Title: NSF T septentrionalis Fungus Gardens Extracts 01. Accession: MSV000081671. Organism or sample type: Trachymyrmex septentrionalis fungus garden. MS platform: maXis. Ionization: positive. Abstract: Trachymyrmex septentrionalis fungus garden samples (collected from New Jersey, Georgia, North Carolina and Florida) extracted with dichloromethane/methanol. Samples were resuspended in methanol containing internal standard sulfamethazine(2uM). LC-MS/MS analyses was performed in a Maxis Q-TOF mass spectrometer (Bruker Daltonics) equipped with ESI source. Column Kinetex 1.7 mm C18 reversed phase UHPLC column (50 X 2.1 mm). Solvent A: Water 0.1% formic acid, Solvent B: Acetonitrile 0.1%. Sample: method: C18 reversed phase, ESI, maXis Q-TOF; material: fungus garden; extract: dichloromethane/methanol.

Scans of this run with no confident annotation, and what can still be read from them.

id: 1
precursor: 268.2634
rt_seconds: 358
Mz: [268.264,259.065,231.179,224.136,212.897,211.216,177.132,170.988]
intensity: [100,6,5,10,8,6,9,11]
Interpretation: Tentative composition C17H34NO+. Possibly formed in the source.

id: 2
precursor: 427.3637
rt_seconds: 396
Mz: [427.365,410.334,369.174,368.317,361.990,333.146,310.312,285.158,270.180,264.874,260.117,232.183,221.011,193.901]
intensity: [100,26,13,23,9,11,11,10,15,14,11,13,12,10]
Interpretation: Tentative composition C23H47N4O3+.

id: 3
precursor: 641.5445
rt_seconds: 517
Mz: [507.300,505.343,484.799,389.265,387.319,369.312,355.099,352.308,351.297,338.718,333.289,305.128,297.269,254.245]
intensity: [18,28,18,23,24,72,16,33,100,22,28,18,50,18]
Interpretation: Tentative composition C37H73N2O6+. This scan alone may not settle the call.

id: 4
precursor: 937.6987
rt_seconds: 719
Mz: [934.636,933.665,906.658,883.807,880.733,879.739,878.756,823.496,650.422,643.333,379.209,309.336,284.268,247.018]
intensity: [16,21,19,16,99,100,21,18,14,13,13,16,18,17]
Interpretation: Tentative composition C53H98N2O9P+. Much of the strong signal is not assigned to this ion.
